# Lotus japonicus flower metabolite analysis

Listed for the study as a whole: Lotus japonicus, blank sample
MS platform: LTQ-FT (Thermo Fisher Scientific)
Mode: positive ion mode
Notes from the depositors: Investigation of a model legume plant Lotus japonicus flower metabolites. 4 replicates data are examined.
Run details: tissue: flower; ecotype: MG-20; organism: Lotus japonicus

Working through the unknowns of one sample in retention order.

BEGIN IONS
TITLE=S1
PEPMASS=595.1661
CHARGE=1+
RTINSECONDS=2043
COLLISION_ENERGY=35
434.080 5
433.025 100 C15H13O15+
287.143 33 C21H19O+
END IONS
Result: Ion formula probably C27H31O15+. Class: Flavonoids. This scan alone may not settle the call. Confidence 0.82.

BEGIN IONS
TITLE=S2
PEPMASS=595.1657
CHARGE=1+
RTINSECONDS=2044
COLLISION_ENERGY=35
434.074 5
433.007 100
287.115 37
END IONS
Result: Ion formula probably C27H31O15+. This scan alone may not settle the call. Much of the strong signal is not assigned to this ion.

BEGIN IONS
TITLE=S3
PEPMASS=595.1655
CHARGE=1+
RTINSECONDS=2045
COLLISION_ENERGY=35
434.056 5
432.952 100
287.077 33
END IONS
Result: Ion formula probably C27H31O15+. This scan alone may not settle the call. Much of the strong signal is not assigned to this ion.

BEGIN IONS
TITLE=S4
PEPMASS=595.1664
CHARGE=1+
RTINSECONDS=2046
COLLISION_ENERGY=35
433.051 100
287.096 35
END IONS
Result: Ion formula probably C27H31O15+. This scan alone may not settle the call. Much of the strong signal is not assigned to this ion.

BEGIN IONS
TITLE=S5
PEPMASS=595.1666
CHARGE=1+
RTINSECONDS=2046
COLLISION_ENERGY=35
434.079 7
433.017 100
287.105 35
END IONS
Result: Ion formula probably C27H31O15+. This scan alone may not settle the call. Much of the strong signal is not assigned to this ion.

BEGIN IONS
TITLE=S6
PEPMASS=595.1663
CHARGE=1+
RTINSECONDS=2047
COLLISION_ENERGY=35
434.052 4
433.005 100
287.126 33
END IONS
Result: Ion formula probably C27H31O15+. This scan alone may not settle the call. Much of the strong signal is not assigned to this ion.

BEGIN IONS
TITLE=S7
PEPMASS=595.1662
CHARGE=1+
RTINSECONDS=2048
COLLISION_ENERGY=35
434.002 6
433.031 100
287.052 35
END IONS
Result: Ion formula probably C27H31O15+. This scan alone may not settle the call. Much of the strong signal is not assigned to this ion.

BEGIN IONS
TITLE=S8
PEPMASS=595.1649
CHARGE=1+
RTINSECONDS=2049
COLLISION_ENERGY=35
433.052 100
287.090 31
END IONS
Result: Ion formula probably C27H31O15+. This scan alone may not settle the call. Much of the strong signal is not assigned to this ion.

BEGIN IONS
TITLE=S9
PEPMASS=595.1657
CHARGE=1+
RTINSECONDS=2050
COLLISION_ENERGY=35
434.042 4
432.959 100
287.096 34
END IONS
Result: Ion formula probably C27H31O15+. This scan alone may not settle the call. Much of the strong signal is not assigned to this ion.

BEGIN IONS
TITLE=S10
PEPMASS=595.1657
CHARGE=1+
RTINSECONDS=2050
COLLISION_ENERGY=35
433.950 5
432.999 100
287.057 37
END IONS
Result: Ion formula probably C27H31O15+. This scan alone may not settle the call. Much of the strong signal is not assigned to this ion.

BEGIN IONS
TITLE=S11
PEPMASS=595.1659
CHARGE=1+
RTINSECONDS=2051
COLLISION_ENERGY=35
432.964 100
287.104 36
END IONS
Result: Ion formula probably C27H31O15+. This scan alone may not settle the call. Much of the strong signal is not assigned to this ion.

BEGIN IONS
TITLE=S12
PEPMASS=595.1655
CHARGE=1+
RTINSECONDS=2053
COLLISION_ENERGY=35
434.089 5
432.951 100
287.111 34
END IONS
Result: Ion formula probably C27H31O15+. This scan alone may not settle the call. Much of the strong signal is not assigned to this ion.

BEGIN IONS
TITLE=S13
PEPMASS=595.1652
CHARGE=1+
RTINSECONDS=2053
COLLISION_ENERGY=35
434.018 22
433.065 100 C16H17O14+
288.215 5
287.082 25
END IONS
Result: Ion formula probably C27H31O15+. This scan alone may not settle the call. Confidence 0.82.

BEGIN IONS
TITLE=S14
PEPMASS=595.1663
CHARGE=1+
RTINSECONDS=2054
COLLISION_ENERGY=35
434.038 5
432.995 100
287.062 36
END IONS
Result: Ion formula probably C27H31O15+. This scan alone may not settle the call. Much of the strong signal is not assigned to this ion.

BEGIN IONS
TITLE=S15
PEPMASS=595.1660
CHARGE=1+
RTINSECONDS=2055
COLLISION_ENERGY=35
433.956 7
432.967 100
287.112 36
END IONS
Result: Ion formula probably C27H31O15+. This scan alone may not settle the call. Much of the strong signal is not assigned to this ion.

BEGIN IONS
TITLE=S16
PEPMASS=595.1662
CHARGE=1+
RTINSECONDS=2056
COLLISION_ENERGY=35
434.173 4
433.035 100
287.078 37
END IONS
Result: Ion formula probably C27H31O15+. This scan alone may not settle the call. Much of the strong signal is not assigned to this ion.

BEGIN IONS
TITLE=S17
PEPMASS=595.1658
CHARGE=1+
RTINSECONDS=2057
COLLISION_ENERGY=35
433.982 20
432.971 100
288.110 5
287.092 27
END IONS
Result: Ion formula probably C27H31O15+. This scan alone may not settle the call. Much of the strong signal is not assigned to this ion.

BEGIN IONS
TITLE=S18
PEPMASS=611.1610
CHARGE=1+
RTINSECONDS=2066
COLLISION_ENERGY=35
448.992 23
287.099 100 C9H19O10+
END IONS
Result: The ion is C27H31O16+. This scan alone may not settle the call. Confidence 0.92.
Structure candidates for C27H30O16 [M+H]+, most likely first: 30% Cyanidin-3,5-di-O-glucoside, [O-]c1cc(-c2[o+]c3cc(O)cc(OC4OC(CO)C(O)C(O)C4O)c3cc2OC2OC(CO)C(O)C(O)C2O)ccc1O; 4% Cyanidin-3-O-sophoroside, [O-]c1cc(-c2[o+]c3cc(O)cc(O)c3cc2OC2OC(CO)C(O)C(O)C2OC2OC(CO)C(O)C(O)C2O)ccc1O; 3% Luteolin-7,3'-di-O-glucoside, O=c1cc(-c2ccc(O)c(OC3OC(CO)C(O)C(O)C3O)c2)oc2cc(OC3OC(CO)C(O)C(O)C3O)cc(O)c12; 63% not listed

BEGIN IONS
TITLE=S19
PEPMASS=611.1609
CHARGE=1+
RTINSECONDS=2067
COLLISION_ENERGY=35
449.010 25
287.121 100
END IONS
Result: The ion is C27H31O16+. This scan alone may not settle the call. Much of the strong signal is not assigned to this ion.

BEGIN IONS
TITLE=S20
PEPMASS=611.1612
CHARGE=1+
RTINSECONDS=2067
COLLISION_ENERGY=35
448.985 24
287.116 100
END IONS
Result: The ion is C27H31O16+. This scan alone may not settle the call. Much of the strong signal is not assigned to this ion.

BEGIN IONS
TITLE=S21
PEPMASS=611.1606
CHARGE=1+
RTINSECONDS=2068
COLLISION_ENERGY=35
448.963 24
287.109 100 C20H15O2+
END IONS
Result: The ion is C27H31O16+. This scan alone may not settle the call. Confidence 0.92.
Structure candidates for C27H30O16 [M+H]+, most likely first: 30% Cyanidin-3,5-di-O-glucoside, [O-]c1cc(-c2[o+]c3cc(O)cc(OC4OC(CO)C(O)C(O)C4O)c3cc2OC2OC(CO)C(O)C(O)C2O)ccc1O; 4% Cyanidin-3-O-sophoroside, [O-]c1cc(-c2[o+]c3cc(O)cc(O)c3cc2OC2OC(CO)C(O)C(O)C2OC2OC(CO)C(O)C(O)C2O)ccc1O; 3% Luteolin-7,3'-di-O-glucoside, O=c1cc(-c2ccc(O)c(OC3OC(CO)C(O)C(O)C3O)c2)oc2cc(OC3OC(CO)C(O)C(O)C3O)cc(O)c12; 63% not listed

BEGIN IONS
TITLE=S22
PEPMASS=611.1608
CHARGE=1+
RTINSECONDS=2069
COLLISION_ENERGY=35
449.014 23
287.125 100 C17H19O4+
END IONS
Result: The ion is C27H31O16+. This scan alone may not settle the call. Confidence 0.92.
Structure candidates for C27H30O16 [M+H]+, most likely first: 30% Cyanidin-3,5-di-O-glucoside, [O-]c1cc(-c2[o+]c3cc(O)cc(OC4OC(CO)C(O)C(O)C4O)c3cc2OC2OC(CO)C(O)C(O)C2O)ccc1O; 4% Cyanidin-3-O-sophoroside, [O-]c1cc(-c2[o+]c3cc(O)cc(O)c3cc2OC2OC(CO)C(O)C(O)C2OC2OC(CO)C(O)C(O)C2O)ccc1O; 3% Luteolin-7,3'-di-O-glucoside, O=c1cc(-c2ccc(O)c(OC3OC(CO)C(O)C(O)C3O)c2)oc2cc(OC3OC(CO)C(O)C(O)C3O)cc(O)c12; 63% not listed
